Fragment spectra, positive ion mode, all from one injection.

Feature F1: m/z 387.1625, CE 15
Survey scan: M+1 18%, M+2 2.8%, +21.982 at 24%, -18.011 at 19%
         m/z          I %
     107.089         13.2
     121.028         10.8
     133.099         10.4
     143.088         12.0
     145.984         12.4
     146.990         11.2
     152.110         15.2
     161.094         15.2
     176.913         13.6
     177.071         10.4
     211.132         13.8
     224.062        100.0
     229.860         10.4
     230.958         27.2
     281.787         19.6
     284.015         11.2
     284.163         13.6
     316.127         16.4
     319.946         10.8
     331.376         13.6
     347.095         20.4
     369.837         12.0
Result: Best ion formula, uncertain: C16H28NaO9+. This ion alone may not settle the call. Some main peaks are unassigned, so the spectrum may be mixed. Retention 3.9 min.

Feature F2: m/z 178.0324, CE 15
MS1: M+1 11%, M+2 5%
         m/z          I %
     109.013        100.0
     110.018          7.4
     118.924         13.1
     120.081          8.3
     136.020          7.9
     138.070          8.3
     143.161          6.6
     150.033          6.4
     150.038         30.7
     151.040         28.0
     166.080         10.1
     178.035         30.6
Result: Best ion formula, uncertain: C9H8NOS+. A better scan would help confirm this. Some main peaks are unassigned, so the spectrum may be mixed. Retention 4.8 min.

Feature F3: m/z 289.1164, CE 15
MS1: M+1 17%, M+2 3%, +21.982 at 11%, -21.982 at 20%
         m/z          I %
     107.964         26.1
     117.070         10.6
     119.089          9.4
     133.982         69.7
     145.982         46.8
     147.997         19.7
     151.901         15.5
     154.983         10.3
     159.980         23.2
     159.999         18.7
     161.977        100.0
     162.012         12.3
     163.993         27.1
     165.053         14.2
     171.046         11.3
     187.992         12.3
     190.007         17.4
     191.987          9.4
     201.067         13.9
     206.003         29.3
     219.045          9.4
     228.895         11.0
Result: Fragments with one fitting formula: 117.070 C9H9+. Retention 3.5 min.

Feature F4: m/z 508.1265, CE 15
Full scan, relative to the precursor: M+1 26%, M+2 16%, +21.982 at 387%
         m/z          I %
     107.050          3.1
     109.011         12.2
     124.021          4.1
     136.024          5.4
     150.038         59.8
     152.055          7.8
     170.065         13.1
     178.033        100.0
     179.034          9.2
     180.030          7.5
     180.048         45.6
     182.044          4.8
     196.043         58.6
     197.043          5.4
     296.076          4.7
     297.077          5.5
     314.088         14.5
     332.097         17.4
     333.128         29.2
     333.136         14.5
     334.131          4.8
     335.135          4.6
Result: Ranked ion formulas (unconfirmed): C23H26NO10S+ (100% of fragment height). Mass differences fit C6H8O6 to 332.097. Retention 4.2 min.

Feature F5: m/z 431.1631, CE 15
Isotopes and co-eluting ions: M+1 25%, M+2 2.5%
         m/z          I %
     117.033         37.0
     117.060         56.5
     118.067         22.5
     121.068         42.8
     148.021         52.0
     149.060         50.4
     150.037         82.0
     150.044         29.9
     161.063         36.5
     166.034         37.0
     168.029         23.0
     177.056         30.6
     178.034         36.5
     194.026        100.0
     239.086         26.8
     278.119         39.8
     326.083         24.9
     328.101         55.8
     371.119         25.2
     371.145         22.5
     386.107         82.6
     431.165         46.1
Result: Ranked ion formulas (unconfirmed): C22H27N2O5S+ (95% of fragment height). Mass differences fit C2H7N to 386.107, C2H4O2 to 371.145. Retention 4.0 min.

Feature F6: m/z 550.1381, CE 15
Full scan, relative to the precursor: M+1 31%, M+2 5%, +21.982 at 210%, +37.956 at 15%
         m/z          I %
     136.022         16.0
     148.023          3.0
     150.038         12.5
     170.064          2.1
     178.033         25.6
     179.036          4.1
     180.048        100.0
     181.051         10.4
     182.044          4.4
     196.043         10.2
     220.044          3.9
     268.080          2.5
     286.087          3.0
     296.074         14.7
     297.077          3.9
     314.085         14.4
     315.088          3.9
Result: Ranked ion formulas (unconfirmed): C25H28NO11S+ (100% of fragment height). Retention 5.5 min.

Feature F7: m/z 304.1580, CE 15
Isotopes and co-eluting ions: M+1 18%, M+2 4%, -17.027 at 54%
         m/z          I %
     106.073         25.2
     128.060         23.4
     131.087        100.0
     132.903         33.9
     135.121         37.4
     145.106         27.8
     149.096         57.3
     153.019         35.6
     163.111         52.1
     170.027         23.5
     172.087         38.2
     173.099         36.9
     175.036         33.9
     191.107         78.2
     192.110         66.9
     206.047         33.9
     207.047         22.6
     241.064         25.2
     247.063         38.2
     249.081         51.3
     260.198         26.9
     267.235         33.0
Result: Not annotated. Retention 3.8 min.

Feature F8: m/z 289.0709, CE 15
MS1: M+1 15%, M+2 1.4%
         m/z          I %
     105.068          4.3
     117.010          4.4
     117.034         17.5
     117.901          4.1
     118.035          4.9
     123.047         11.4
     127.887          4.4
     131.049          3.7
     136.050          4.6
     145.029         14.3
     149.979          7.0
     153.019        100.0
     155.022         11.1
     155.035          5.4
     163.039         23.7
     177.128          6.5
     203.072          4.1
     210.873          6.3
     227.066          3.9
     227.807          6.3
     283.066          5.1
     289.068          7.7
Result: [M+H]+ of C15H12O6; a weak lead is Eriodictyol, O=C1CC(c2ccc(O)c(O)c2)Oc2cc(O)cc(O)c21 or something close to it. Class: Flavonoids. Retention 4.1 min.
Assigned peaks: 117.034: C8H5O+; 145.029: C9H5O2+; 153.019: C7H5O4+; 155.035: C7H7O4+; 163.039: C9H7O3+; 203.072: C12H11O3+ (loss of C3H2O3); 289.068: C15H13O6+ precursor
Chance of each structure for C15H12O6 [M+H]+: Eriodictyol, O=C1CC(c2ccc(O)c(O)c2)Oc2cc(O)cc(O)c21, p=0.18; O=C1CC(c2ccc(O)c(O)c2)Oc2ccc(O)c(O)c21, p=0.05; steppogenin, O=C1CC(c2ccc(O)cc2O)Oc2cc(O)cc(O)c21, p=0.03; something else, p=0.74

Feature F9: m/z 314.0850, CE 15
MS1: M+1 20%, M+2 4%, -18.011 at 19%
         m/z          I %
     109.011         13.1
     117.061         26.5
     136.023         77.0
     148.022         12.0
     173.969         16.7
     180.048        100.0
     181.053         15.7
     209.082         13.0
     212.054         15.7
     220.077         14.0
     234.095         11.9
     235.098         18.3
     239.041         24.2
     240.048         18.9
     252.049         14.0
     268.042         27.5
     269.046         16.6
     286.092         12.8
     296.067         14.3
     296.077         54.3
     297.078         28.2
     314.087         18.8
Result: Best ion formula, uncertain: C17H16NO3S+. Retention 5.5 min.
Assigned peaks: 109.011: C6H5S+; 148.022: C8H6NS+; 180.048: C9H10NOS+; 212.054: C13H10NS+; 220.077: C15H10NO+ (loss of C2H6O2S); 240.048: C14H10NOS+ (loss of C3H6O2); 252.049: C15H10NOS+ (loss of C2H6O2); 268.042: C15H10NO2S+ (loss of C2H6O); 286.092: C16H16NO2S+ (loss of CO); 296.077: C17H14NO2S+ (loss of H2O); 314.087: C17H16NO3S+ precursor
Chance of each structure for C17H15NO3S [M+H]+: CCn1cc(C(=O)O)c(=O)c2c(-c3ccccc3)c(C)sc21, p=0.18; something else, p=0.82

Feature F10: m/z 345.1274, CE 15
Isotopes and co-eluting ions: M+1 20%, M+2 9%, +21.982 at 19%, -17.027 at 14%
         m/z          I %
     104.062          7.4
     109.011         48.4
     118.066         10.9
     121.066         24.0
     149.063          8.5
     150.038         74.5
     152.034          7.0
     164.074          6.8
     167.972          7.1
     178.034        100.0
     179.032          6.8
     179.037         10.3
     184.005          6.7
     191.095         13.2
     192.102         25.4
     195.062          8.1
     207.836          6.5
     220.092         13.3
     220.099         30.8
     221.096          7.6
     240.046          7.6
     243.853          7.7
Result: Best ion formula, uncertain: C18H21N2O3S+. Retention 5.3 min.
Assigned peaks: 109.011: C6H5S+; 118.066: C8H8N+; 121.066: C8H9O+; 149.063: C6H13O2S+; 150.038: C8H8NS+; 152.034: C7H6NO3+; 164.074: C6H14NO2S+; 178.034: C9H8NOS+; 192.102: C11H14NO2+; 240.046: C14H10NOS+
Chance of each structure for C18H20N2O3S [M+H]+: CNCCN1C(=O)C(O)C(c2ccc(O)cc2)Sc2ccccc21, p=0.09; COc1ccc(C2Sc3ccccc3N(CCN)C(=O)C2O)cc1 (in silico), p=0.04; something else, p=0.87

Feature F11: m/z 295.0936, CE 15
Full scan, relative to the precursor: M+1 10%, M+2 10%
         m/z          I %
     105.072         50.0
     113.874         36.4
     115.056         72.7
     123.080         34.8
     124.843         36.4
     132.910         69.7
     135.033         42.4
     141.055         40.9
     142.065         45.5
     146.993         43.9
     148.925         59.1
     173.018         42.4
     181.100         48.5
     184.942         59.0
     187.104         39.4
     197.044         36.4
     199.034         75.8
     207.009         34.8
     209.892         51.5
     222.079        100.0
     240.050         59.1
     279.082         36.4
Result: Fragments with one fitting formula: 142.065 C10H8N+. Retention 3.4 min.

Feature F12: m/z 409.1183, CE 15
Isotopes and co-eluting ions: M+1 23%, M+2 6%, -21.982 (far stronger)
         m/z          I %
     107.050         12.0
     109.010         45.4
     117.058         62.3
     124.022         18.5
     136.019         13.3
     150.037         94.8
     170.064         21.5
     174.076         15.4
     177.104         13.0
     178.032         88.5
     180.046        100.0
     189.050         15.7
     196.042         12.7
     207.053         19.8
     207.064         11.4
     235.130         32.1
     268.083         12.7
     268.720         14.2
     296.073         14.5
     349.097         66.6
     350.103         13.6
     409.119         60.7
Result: [M+Na]+ of C20H22N2O4S; best candidate, uncertain: CNCCN1C(=O)C(OC(C)=O)C(c2ccc(O)cc2)Sc2ccccc21. This ion alone may not settle the call. Retention 4.8 min.
Assigned peaks: 107.050: C7H7O+; 109.010: C6H5S+; 124.022: C6H6NS+; 150.037: C8H8NS+; 170.064: C8H12NOS+; 174.076: C7H12NO4+; 177.104: C10H13N2O+; 178.032: C9H8NOS+; 189.050: C10H9N2S+; 207.053: C11H8N2NaO+; 349.097: C18H18N2NaO2S+ (loss of C2H4O2); 409.119: C20H22N2NaO4S+ precursor

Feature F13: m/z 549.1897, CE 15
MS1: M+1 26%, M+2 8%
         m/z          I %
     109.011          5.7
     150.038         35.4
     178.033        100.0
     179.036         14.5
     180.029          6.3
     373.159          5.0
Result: Ranked ion formulas (unconfirmed): C26H33N2O9S+ (100% of fragment height). Retention 3.7 min.

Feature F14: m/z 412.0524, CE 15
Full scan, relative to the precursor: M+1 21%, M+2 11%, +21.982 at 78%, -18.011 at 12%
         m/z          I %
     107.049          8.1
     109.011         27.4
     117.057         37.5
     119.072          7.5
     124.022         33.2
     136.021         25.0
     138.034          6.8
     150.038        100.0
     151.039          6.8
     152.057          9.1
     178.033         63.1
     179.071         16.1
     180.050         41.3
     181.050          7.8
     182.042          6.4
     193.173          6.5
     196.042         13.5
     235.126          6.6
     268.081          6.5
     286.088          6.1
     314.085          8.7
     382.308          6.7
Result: Ranked ion formulas (unconfirmed): C13H18NO12S+ (91% of fragment height). Retention 4.8 min.

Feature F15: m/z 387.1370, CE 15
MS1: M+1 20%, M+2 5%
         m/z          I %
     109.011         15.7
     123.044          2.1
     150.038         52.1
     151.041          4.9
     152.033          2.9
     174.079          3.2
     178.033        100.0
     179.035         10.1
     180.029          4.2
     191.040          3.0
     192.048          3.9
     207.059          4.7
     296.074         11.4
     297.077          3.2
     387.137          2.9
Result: [M+H]+ of C20H22N2O4S, probably CNCCN1C(=O)C(OC(C)=O)C(c2ccc(O)cc2)Sc2ccccc21. Retention 4.8 min.
Assigned peaks: 109.011: C6H5S+; 150.038: C8H8NS+; 178.033: C9H8NOS+; 180.029: C8H6NO4+; 207.059: C10H11N2OS+; 296.074: C17H14NO2S+ (loss of C3H9NO2); 387.137: C20H23N2O4S+ precursor
Chance of each structure for C20H22N2O4S [M+H]+: CNCCN1C(=O)C(OC(C)=O)C(c2ccc(O)cc2)Sc2ccccc21, p=0.73; something else, p=0.27

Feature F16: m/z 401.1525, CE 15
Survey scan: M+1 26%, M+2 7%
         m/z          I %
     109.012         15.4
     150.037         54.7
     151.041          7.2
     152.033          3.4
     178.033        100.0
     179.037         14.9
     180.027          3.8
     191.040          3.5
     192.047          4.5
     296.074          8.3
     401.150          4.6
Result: [M+H]+ of C21H24N2O4S; best candidate, uncertain: CC(=O)OC1C(=O)N(CCN(C)C)c2ccccc2SC1c1ccc(O)cc1. Retention 4.9 min.
Assigned peaks: 109.012: C6H5S+; 150.037: C8H8NS+; 178.033: C9H8NOS+; 192.047: C10H10NOS+; 296.074: C17H14NO2S+; 401.150: C21H25N2O4S+ precursor
Chance of each structure for C21H24N2O4S [M+H]+: CC(=O)OC1C(=O)N(CCN(C)C)c2ccccc2SC1c1ccc(O)cc1, p=0.55; N-Desmethyl Diltiazem, CNCCN1C(=O)C(OC(C)=O)C(c2ccc(OC)cc2)Sc2ccccc21, p=0.13; something else, p=0.32

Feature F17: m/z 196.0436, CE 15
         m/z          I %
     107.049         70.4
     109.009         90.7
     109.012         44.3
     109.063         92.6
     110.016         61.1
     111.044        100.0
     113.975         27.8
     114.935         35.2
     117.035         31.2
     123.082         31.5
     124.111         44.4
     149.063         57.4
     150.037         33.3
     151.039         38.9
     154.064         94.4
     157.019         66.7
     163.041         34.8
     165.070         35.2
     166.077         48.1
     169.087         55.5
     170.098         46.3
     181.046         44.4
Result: Best ion formula, uncertain: C9H10NO2S+. The call may need more than this one scan. Some main peaks are unassigned, so the spectrum may be mixed. The spectrum may be mixed. Retention 4.2 min.

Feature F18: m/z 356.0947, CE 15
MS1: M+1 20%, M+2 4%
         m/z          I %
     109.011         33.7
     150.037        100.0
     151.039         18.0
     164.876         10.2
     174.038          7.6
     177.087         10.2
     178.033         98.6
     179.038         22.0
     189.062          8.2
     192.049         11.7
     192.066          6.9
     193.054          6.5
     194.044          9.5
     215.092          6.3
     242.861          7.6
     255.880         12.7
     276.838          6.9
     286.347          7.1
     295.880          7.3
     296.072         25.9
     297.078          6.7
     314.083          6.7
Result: Ranked ion formulas (unconfirmed): C19H18NO4S+ (71% of fragment height). If right, neutral C19H17NO4S, [M+H]+. If C19H18NO4S+: assigned ions: 314.083 C17H16NO3S+, 296.072 C17H14NO2S+, 194.044 C9H8NO4+, 192.066 C10H10NO3+, 192.049 C10H10NOS+, 178.033 C9H8NOS+, 174.038 C10H8NS+, 150.037 C8H8NS+, 109.011 C6H5S+. Mass differences fit C2H4O2 to 296.072. Retention 4.8 min.

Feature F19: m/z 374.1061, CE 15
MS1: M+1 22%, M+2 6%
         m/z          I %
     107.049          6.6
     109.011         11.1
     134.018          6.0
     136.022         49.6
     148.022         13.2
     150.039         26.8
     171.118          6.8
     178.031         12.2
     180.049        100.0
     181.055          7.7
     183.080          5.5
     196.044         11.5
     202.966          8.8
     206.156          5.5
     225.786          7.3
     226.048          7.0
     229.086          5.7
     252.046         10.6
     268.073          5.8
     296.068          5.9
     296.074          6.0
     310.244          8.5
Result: Ranked ion formulas (unconfirmed): C19H20NO5S+ (88% of fragment height). If right, neutral C19H19NO5S, [M+H]+. If C19H20NO5S+: assigned ions: 296.074 C17H14NO2S+, 229.086 C14H13O3+, 226.048 C13H8NO3+, 196.044 C9H10NO2S+, 183.080 C13H11O+, 180.049 C9H10NOS+, 178.031 C9H8NOS+, 171.118 C13H15+, 150.039 C4H8NO5+, 148.022 C8H6NS+, 136.022 C7H6NS+, 109.011 C6H5S+, 107.049 C7H7O+. Retention 5.4 min.

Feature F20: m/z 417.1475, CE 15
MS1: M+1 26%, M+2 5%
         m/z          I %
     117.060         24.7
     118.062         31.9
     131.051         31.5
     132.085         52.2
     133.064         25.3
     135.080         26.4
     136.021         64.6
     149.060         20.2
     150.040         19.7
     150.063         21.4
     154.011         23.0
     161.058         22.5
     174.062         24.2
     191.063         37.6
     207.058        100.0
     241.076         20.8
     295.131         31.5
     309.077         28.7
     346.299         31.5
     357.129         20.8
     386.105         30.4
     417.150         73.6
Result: Mass differences fit CH5N to 386.105, C2H4O2 to 357.129. Retention 3.8 min.

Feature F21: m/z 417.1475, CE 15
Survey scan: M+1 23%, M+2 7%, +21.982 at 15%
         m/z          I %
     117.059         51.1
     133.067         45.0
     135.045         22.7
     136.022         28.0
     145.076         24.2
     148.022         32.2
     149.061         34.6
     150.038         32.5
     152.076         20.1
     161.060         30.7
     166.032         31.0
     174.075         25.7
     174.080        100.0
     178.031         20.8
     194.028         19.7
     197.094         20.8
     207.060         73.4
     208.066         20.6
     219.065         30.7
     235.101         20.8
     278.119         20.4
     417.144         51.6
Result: Ranked ion formulas (unconfirmed): C21H25N2O5S+ (92% of fragment height). Retention 3.4 min.

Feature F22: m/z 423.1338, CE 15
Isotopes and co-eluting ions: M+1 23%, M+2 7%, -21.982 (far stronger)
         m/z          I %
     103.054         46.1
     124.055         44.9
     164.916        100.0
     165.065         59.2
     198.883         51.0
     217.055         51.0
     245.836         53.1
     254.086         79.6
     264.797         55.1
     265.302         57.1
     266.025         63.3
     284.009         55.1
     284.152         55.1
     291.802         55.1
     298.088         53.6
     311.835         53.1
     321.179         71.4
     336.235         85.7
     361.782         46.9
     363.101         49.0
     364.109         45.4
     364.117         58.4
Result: Best ion formula, uncertain: C21H24N2NaO4S+. This ion alone may not settle the call. Retention 5.0 min.

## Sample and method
Acquired on: Waters SYNAPT G2-S
